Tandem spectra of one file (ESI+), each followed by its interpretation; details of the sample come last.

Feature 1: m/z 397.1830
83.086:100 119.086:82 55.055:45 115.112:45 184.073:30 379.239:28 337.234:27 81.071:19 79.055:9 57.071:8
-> Low-mass fragments fit 119.086 C9H11+, 83.086 C6H11+, 81.071 C6H9+, 79.055 C6H7+, 57.071 C4H9+, 55.055 C4H7+. Tentative formulas, best first: C20H29O8+, score 0.12. RT 368 s.

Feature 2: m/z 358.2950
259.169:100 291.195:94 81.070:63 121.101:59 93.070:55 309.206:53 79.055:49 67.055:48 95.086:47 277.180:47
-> Ion formula probably C20H40NO4+. A better scan would help confirm this. RT 425 s.
Peaks:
- 67.055 C5H7+
- 79.055 C6H7+
- 81.070 C6H9+
- 93.070 C7H9+
- 95.086 C7H11+
- 121.101 C9H13+

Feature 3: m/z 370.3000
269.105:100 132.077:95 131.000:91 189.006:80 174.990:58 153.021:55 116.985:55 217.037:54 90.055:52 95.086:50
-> Low-mass fragments fit 95.086 C7H11+, 90.055 C3H8NO2+. RT 399 s.

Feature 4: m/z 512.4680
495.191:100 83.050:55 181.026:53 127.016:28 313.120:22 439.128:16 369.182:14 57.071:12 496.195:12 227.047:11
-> Low-mass fragments fit 57.071 C4H9+. RT 375 s.

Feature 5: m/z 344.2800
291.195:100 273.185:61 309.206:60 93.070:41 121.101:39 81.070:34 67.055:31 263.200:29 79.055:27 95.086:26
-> Composition C19H38NO4+; not identified further. A better scan would help confirm this. RT 340 s.
Peaks:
- 67.055 C5H7+
- 79.055 C6H7+
- 81.070 C6H9+
- 93.070 C7H9+
- 95.086 C7H11+
- 121.101 C9H13+
- 263.200 C17H27O2+ (loss of C2H11NO2)

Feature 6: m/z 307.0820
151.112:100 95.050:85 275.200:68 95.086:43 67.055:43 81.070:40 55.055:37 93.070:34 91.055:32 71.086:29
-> Low-mass fragments fit 95.086 C7H11+, 93.070 C7H9+, 91.055 C7H7+, 81.070 C6H9+, 71.086 C5H11+, 67.055 C5H7+, 55.055 C4H7+. Possible markers: 91.055 (benzyl or tropylium). RT 362 s.

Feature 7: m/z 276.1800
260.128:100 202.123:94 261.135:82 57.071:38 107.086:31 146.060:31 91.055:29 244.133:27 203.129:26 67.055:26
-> Ion formula probably C13H26NO5+. A better scan would help confirm this. RT 396 s.

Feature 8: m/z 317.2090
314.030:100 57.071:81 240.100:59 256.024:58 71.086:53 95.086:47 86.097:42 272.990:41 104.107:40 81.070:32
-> Low-mass fragments fit 104.107 C5H14NO+, 95.086 C7H11+, 86.097 C5H12N+, 81.070 C6H9+, 71.086 C5H11+, 57.071 C4H9+. Possible markers: 104.107 (choline). RT 394 s.

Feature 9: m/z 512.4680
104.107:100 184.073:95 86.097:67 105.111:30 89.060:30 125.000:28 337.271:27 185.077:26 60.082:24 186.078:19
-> Low-mass fragments fit 104.107 C5H14NO+, 89.060 C4H9O2+, 86.097 C5H12N+, 60.082 C3H10N+. Possible markers: 104.107 (choline), 89.060 (polyethylene glycol unit). RT 411 s.

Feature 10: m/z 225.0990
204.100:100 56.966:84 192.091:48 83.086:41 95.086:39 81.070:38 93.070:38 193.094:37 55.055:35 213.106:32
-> Low-mass fragments fit 95.086 C7H11+, 93.070 C7H9+, 83.086 C6H11+, 81.070 C6H9+, 55.055 C4H7+. RT 340 s.

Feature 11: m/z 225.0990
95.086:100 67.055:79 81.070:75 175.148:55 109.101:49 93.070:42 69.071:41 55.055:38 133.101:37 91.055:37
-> Reads as inorganic or metal-containing ion. A better scan would help confirm this. RT 388 s.

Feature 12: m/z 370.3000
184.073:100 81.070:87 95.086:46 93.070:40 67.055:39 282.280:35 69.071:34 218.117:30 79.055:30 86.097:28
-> Low-mass fragments fit 95.086 C7H11+, 93.070 C7H9+, 86.097 C5H12N+, 81.070 C6H9+, 79.055 C6H7+, 69.071 C5H9+, 67.055 C5H7+. RT 371 s.

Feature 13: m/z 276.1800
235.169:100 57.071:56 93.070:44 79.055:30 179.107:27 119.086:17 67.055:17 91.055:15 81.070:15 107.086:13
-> Ion formula probably C13H26NO5+. A better scan would help confirm this. RT 341 s.
Peaks:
- 57.071 C4H9+
- 67.055 C5H7+
- 79.055 C6H7+
- 81.070 C6H9+
- 91.055 C7H7+
- 93.070 C7H9+
- 107.086 C8H11+
- 119.086 C9H11+
- 179.107 C11H15O2+ (loss of C2H11NO3)

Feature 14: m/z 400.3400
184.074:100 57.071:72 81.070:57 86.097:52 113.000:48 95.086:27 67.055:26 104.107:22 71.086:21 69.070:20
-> Low-mass fragments fit 104.107 C5H14NO+, 95.086 C7H11+, 86.097 C5H12N+, 81.070 C6H9+, 71.086 C5H11+, 69.070 C5H9+, 67.055 C5H7+, 57.071 C4H9+. Possible markers: 104.107 (choline). RT 407 s.

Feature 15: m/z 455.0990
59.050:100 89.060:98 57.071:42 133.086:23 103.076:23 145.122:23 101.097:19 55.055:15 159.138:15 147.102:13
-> Low-mass fragments fit 89.060 C4H9O2+, 59.050 C3H7O+, 57.071 C4H9+, 55.055 C4H7+. Possible markers: 89.060 (polyethylene glycol unit). Tentative formulas, best first: C20H23O10S+, score 0.32. RT 403 s.

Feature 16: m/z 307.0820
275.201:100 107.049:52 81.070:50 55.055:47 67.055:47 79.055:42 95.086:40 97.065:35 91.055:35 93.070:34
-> Low-mass fragments fit 95.086 C7H11+, 93.070 C7H9+, 91.055 C7H7+, 81.070 C6H9+, 79.055 C6H7+, 67.055 C5H7+, 55.055 C4H7+. Possible markers: 91.055 (benzyl or tropylium). RT 397 s.

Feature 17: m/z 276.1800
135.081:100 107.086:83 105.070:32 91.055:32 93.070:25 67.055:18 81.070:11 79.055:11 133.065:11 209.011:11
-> Ion formula probably C13H26NO5+. RT 367 s.
Peaks:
- 67.055 C5H7+
- 79.055 C6H7+
- 81.070 C6H9+
- 91.055 C7H7+
- 93.070 C7H9+
- 105.070 C8H9+
- 107.086 C8H11+
- 133.065 C9H9O+
- 135.081 C9H11O+

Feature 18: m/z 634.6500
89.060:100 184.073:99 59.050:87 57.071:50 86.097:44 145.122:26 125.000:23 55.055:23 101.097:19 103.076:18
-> Low-mass fragments fit 89.060 C4H9O2+, 86.097 C5H12N+, 59.050 C3H7O+, 57.071 C4H9+, 55.055 C4H7+. Possible markers: 89.060 (polyethylene glycol unit). RT 421 s.

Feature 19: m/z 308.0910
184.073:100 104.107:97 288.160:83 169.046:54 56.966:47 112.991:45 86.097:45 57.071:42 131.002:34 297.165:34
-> Low-mass fragments fit 104.107 C5H14NO+, 86.097 C5H12N+, 57.071 C4H9+. Possible markers: 104.107 (choline). RT 395 s.

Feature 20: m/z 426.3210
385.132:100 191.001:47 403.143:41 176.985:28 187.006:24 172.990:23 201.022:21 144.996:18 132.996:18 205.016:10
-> Composition C24H44NO5+; not identified further. A better scan would help confirm this. Some main peaks are unassigned, so the spectrum may be mixed. RT 341 s.

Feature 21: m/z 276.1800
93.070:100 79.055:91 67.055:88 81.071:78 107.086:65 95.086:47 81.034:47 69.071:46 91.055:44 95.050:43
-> Ion formula probably C13H26NO5+. RT 423 s.
Peaks:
- 67.055 C5H7+
- 69.071 C5H9+
- 79.055 C6H7+
- 81.034 C5H5O+
- 81.071 C6H9+
- 91.055 C7H7+
- 93.070 C7H9+
- 95.050 C6H7O+
- 95.086 C7H11+
- 107.086 C8H11+

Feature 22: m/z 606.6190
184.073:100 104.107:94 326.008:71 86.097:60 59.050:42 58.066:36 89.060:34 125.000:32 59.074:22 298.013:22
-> Low-mass fragments fit 104.107 C5H14NO+, 89.060 C4H9O2+, 86.097 C5H12N+, 59.050 C3H7O+, 58.066 C3H8N+. Possible markers: 104.107 (choline), 89.060 (polyethylene glycol unit). RT 414 s.

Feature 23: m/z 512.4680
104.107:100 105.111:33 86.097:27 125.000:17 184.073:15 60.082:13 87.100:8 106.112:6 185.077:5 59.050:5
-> Low-mass fragments fit 104.107 C5H14NO+, 86.097 C5H12N+, 60.082 C3H10N+. Possible markers: 104.107 (choline). RT 442 s.

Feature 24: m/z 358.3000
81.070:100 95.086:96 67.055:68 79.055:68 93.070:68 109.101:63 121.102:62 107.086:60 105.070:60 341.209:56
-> Low-mass fragments fit 121.102 C9H13+, 109.101 C8H13+, 107.086 C8H11+, 105.070 C8H9+, 95.086 C7H11+, 93.070 C7H9+, 81.070 C6H9+, 79.055 C6H7+, 67.055 C5H7+. RT 355 s.

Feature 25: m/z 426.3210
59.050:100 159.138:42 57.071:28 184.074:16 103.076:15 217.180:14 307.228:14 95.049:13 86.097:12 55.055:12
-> C24H44NO5+; most likely C24H40O5 as [M+NH4]+. No structure assigned. A better scan would help confirm this. RT 365 s.
Peaks:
- 55.055 C4H7+
- 57.071 C4H9+
- 59.050 C3H7O+
- 95.049 C6H7O+
- 103.076 C5H11O2+
- 159.138 C9H19O2+
- 217.180 C12H25O3+
- 307.228 C19H31O3+

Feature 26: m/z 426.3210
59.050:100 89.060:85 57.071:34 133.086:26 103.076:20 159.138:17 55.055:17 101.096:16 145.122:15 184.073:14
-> Ion formula probably C24H44NO5+. RT 389 s.
Peaks:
- 55.055 C4H7+
- 57.071 C4H9+
- 59.050 C3H7O+
- 101.096 C6H13O+
- 103.076 C5H11O2+
- 145.122 C8H17O2+
- 159.138 C9H19O2+

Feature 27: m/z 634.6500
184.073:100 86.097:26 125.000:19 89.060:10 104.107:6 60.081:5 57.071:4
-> Low-mass fragments fit 104.107 C5H14NO+, 89.060 C4H9O2+, 86.097 C5H12N+, 60.081 C3H10N+. RT 378 s.

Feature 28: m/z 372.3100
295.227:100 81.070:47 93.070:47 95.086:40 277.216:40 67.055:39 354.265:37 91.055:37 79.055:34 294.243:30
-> Ion formula probably C21H42NO4+. A better scan would help confirm this. RT 387 s.
Peaks:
- 67.055 C5H7+
- 79.055 C6H7+
- 81.070 C6H9+
- 91.055 C7H7+
- 93.070 C7H9+
- 95.086 C7H11+
- 277.216 C18H29O2+ (loss of C3H13NO2)
- 294.243 C18H32NO2+ (loss of C3H10O2)
- 295.227 C18H31O3+ (loss of C3H11NO)

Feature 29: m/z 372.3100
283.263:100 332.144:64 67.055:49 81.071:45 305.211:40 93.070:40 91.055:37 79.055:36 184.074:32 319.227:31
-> Low-mass fragments fit 93.070 C7H9+, 91.055 C7H7+, 81.071 C6H9+, 79.055 C6H7+, 67.055 C5H7+. Possible markers: 91.055 (benzyl or tropylium). RT 408 s.

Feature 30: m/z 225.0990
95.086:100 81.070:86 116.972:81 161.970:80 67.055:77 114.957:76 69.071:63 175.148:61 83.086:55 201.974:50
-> Reads as inorganic or metal-containing ion. A better scan would help confirm this. RT 419 s.

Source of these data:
Species: Papio
Instrument: Q Exactive
Preparation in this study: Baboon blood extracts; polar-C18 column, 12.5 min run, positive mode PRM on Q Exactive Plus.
Material: blood
Method: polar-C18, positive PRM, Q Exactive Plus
Project: Massive UTEP BB Pos PRM 04192019
MassIVE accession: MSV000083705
